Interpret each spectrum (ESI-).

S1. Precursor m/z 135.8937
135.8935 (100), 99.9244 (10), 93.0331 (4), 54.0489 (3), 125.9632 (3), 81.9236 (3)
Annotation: Reads as inorganic or metal-containing ion. RT = 304 s Collision energy 21.5.

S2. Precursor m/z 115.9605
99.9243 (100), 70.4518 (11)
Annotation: Reads as inorganic or metal-containing ion. This scan alone may not settle the call. The spectrum may be mixed. RT = 305 s Collision energy 21.5.

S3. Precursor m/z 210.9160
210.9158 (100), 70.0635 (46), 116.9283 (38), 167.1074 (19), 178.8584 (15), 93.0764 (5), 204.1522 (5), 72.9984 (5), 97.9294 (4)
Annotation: Reads as inorganic or metal-containing ion. This scan alone may not settle the call. RT = 299 s Collision energy 21.5.

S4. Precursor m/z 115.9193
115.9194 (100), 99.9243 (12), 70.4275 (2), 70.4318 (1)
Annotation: Reads as inorganic or metal-containing ion. This scan alone may not settle the call. RT = 300 s Collision energy 21.5.

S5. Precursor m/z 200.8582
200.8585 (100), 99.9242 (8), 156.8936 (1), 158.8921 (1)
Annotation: Reads as inorganic or metal-containing ion. RT = 298 s Collision energy 21.5.

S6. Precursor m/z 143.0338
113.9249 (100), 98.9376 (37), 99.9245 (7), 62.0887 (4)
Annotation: Reads as inorganic or metal-containing ion. The spectrum may be mixed. RT = 305 s Collision energy 21.5.

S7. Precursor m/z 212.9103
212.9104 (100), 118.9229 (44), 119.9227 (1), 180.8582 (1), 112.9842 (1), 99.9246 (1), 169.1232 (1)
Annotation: Reads as inorganic or metal-containing ion. RT = 303 s Collision energy 21.5.

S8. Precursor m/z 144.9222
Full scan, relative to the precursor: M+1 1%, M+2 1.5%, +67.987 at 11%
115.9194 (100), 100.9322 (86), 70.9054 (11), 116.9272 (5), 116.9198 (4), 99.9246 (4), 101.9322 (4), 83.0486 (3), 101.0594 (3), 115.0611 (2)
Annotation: Reads as inorganic or metal-containing ion. RT = 300 s Collision energy 21.5.

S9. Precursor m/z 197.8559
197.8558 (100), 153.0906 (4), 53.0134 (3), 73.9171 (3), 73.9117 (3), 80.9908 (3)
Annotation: Reads as inorganic or metal-containing ion. This scan alone may not settle the call. RT = 305 s Collision energy 21.5.

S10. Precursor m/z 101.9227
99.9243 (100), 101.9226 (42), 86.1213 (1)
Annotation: Reads as inorganic or metal-containing ion. This scan alone may not settle the call. The spectrum may be mixed. RT = 299 s Collision energy 21.5.

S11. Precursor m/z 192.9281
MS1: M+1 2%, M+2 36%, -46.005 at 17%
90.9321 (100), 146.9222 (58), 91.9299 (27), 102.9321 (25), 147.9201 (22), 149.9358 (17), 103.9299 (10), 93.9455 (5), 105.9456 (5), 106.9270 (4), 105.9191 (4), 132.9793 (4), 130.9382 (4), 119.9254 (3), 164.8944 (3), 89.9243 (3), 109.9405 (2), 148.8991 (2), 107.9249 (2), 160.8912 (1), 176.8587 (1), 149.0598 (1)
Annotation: Reads as inorganic or metal-containing ion. RT = 304 s Collision energy 21.5.

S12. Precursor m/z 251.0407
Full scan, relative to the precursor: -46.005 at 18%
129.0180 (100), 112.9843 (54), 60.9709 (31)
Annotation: Ion formula probably C8H11O9-. This scan alone may not settle the call. RT = 303 s Collision energy 21.5.

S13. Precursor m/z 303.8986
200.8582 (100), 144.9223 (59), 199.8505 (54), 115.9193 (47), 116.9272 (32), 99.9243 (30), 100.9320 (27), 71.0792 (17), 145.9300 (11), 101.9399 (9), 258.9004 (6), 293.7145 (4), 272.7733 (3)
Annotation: Reads as inorganic or metal-containing ion. RT = 306 s Collision energy 21.5.

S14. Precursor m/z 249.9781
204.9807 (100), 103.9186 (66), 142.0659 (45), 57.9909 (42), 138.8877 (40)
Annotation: Reads as inorganic or metal-containing ion. RT = 299 s Collision energy 21.5.

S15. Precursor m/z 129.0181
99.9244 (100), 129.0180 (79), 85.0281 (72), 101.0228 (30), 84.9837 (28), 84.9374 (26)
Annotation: Reads as inorganic or metal-containing ion. The spectrum may be mixed. RT = 304 s Collision energy 21.5.

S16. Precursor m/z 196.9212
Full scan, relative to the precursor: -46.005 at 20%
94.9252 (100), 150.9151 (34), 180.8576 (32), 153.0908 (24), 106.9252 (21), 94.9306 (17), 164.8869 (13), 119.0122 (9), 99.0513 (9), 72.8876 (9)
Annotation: Reads as inorganic or metal-containing ion. RT = 297 s Collision energy 21.5.

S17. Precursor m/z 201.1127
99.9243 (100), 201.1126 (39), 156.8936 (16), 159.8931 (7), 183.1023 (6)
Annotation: Reads as inorganic or metal-containing ion. The spectrum may be mixed. RT = 301 s Collision energy 21.5.

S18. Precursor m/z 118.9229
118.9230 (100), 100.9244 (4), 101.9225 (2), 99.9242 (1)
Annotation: Reads as inorganic or metal-containing ion. RT = 303 s Collision energy 21.5.

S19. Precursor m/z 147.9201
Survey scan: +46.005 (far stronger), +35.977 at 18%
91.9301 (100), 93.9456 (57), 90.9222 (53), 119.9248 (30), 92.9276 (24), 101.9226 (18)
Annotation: Reads as inorganic or metal-containing ion. RT = 297 s Collision energy 21.5.

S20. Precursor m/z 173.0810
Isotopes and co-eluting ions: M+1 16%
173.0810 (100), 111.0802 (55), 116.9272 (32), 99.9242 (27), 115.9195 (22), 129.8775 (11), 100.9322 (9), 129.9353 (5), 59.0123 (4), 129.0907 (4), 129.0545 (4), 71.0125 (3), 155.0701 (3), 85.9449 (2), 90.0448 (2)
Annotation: Reads as inorganic or metal-containing ion. RT = 299 s Collision energy 21.5.

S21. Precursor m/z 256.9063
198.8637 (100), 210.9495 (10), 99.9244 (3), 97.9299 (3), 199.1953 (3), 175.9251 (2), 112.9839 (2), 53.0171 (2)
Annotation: Reads as inorganic or metal-containing ion. This scan alone may not settle the call. RT = 298 s Collision energy 21.5.

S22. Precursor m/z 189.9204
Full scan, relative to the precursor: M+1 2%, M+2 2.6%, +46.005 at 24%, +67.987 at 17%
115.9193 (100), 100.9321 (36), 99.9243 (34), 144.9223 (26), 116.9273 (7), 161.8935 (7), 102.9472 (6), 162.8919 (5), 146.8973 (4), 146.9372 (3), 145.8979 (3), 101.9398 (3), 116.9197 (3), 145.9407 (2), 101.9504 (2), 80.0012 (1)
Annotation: Reads as inorganic or metal-containing ion. RT = 303 s Collision energy 21.5.

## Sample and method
Organism or sample type: Solanum lycopersicum
Acquired on: Thermo Q Exactive Plus Orbitrap
Strain: Moneymaker
Method: C30 reversed phase, negative mode
Material: roots
Extract: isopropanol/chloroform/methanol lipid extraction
Treatment: hypoxia (48 h waterlogging)
Title: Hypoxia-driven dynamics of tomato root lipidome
